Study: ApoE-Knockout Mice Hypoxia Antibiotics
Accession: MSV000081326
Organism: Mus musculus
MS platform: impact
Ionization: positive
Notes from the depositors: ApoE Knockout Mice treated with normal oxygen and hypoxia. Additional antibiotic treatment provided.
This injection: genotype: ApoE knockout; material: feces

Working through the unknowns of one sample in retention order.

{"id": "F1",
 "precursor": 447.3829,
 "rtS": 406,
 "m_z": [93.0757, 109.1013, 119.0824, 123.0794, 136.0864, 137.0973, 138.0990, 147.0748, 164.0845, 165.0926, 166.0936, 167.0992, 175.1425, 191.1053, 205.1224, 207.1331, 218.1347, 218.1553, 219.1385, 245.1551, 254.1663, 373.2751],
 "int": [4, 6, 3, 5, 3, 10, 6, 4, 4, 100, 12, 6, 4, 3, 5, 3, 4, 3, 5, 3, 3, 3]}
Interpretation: The ion is C29H51O3+. A better scan would help confirm this.

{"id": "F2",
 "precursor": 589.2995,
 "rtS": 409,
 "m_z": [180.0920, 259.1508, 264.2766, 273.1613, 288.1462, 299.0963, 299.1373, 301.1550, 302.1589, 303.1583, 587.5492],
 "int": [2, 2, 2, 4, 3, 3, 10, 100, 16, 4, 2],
 "ion": ["", "", "", "", "", "", "", "C17H21N2O3+", "", "", ""]}
Interpretation: Best ion formula, uncertain: C33H41N4O6+.

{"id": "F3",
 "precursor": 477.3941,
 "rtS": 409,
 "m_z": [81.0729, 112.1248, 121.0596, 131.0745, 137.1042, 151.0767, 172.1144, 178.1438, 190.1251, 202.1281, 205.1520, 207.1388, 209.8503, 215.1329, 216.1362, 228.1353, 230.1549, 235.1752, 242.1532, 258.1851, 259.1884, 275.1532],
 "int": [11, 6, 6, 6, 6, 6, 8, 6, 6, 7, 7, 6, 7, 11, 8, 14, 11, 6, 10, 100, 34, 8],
 "ion": ["", "", "", "", "", "C9H11O2+", "", "", "", "", "", "C13H19O2+", "", "", "", "", "", "", "", "", "", ""]}
Interpretation: Best ion formula, uncertain: C30H53O4+.

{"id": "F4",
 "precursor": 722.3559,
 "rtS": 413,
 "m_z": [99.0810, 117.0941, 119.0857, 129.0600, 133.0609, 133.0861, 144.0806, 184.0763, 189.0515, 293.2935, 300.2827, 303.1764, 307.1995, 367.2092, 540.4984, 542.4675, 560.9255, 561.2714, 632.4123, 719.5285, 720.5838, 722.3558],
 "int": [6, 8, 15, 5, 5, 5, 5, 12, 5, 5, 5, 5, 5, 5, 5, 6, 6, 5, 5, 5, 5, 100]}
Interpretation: Fragments with one fitting formula: 144.0806 C10H10N+, 119.0857 C9H11+.

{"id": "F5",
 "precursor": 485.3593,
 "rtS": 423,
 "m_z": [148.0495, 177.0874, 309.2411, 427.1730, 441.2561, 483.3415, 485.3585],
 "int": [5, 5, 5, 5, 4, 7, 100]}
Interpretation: The ion is C29H50NaO4+. Another ion of the same compound would help confirm this.

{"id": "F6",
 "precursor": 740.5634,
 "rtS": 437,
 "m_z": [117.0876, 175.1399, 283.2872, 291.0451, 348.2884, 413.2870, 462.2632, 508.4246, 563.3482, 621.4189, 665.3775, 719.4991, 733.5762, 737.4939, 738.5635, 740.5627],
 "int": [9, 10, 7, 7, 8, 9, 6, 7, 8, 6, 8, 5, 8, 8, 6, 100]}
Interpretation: Best ion formula, uncertain: C42H79NO7P+. A better scan would help confirm this.

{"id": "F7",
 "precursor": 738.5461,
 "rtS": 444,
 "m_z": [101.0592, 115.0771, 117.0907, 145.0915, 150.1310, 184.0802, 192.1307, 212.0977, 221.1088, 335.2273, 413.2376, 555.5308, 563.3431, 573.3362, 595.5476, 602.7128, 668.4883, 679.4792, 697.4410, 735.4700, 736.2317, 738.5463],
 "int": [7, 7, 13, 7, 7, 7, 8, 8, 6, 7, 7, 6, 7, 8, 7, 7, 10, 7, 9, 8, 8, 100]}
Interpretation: Best ion formula, uncertain: C42H77NO7P+. A better scan would help confirm this.

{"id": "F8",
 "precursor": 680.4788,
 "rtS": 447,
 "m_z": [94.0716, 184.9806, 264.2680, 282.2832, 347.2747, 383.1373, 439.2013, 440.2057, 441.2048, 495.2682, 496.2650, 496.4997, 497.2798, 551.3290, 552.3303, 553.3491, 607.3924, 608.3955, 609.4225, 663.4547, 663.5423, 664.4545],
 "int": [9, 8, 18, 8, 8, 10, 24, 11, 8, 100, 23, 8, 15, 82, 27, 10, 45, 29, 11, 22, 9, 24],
 "ion": ["", "", "C18H34N+", "", "C26H35+", "", "C26H32O4P+", "", "", "C30H40O4P+", "C29H39NO4P+", "", "C30H42O4P+", "C34H48O4P+", "", "C34H50O4P+", "C38H56O4P+ (C4H11N lost)", "", "", "C42H64O4P+ (NH3 lost)", "", "C41H63NO4P+ (CH4 lost)"]}
Interpretation: Best ion formula, uncertain: C42H67NO4P+.

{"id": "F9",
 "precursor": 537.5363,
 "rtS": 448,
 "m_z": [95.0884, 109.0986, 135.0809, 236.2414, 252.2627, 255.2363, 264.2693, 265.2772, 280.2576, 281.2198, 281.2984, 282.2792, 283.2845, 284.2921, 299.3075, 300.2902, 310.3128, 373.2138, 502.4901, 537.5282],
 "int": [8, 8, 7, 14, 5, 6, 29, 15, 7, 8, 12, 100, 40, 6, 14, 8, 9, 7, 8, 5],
 "ion": ["", "", "C9H11O+", "", "", "", "C18H34N+", "", "", "", "", "C18H36NO+", "", "", "C18H39N2O+", "C18H38NO2+", "C20H40NO+", "", "", ""]}
Interpretation: [M+H]+ of C34H68N2O2; a weak lead is N-[2-(hexadecanoylamino)ethyl]hexadecanamide, CCCCCCCCCCCCCCCC(=O)NCCNC(=O)CCCCCCCCCCCCCCC or something close to it. A better scan would help confirm this.
Structure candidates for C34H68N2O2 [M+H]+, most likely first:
- N-[2-(hexadecanoylamino)ethyl]hexadecanamide, CCCCCCCCCCCCCCCC(=O)NCCNC(=O)CCCCCCCCCCCCCCC (70%)
- other (30%)

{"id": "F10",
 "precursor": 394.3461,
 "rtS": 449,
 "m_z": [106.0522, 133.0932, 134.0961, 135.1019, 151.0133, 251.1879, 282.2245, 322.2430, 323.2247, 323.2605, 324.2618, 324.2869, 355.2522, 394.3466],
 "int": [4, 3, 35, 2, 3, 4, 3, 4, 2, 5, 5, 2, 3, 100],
 "ion": ["", "", "C9H12N+", "", "", "", "", "", "", "C23H33N+•", "", "", "", "C28H44N+ precursor"]}
Interpretation: Best ion formula, uncertain: C28H44N+.
Structure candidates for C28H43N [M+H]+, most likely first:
- DODPA, CC(C)(C)CC(C)(C)c1ccc(Nc2ccc(C(C)(C)CC(C)(C)C)cc2)cc1 (18%)
- other (82%)

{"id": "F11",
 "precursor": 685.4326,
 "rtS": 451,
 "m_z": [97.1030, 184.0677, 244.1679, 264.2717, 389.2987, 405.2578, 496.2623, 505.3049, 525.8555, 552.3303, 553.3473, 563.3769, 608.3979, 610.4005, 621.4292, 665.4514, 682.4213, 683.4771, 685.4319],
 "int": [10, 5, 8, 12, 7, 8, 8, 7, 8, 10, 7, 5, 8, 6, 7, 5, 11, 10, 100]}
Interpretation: The ion is C42H63NaO4P+. Another ion of the same compound would help confirm this.

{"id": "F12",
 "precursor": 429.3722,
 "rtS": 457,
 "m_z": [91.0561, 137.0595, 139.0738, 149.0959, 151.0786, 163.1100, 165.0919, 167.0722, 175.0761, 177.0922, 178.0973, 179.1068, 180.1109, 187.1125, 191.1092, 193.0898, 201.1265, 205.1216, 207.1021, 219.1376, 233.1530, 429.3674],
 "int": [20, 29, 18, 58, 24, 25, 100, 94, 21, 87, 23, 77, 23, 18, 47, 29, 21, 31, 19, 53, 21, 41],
 "ion": ["", "C8H9O2+", "", "C10H13O+", "", "", "C10H13O2+", "", "C11H11O2+", "C11H13O2+", "", "C11H15O2+", "", "C13H15O+", "", "", "C14H17O+", "C13H17O2+", "", "C14H19O2+", "C15H21O2+", ""]}
Interpretation: Best ion formula, uncertain: C29H49O2+.
Structure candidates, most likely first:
- Cc1c(C)c2c(c(C)c1O)C=CC(C)(CCCC(C)CCCC(C)CCCC(C)C)O2 as [M+H]+ (30%)
- Tocopherylquinone, CC1=C(C)C(=O)C(CCC(C)(O)CCCC(C)CCCC(C)CCCC(C)C)=C(C)C1=O as [M+H-H2O]+ (7%)
- other (63%)

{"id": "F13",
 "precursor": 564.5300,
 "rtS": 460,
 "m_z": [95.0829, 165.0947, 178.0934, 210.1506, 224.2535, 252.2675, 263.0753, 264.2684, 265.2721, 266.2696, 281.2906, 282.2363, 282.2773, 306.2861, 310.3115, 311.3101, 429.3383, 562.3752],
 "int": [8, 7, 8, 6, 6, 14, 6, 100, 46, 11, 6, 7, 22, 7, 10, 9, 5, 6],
 "ion": ["", "", "", "C12H20NO2+", "", "C17H34N+", "", "C18H34N+", "", "", "", "", "", "", "C20H40NO+", "", "", ""]}
Interpretation: C36H70NO3+; most likely C36H69NO3 as [M+H]+. No structure assigned. A better scan would help confirm this.
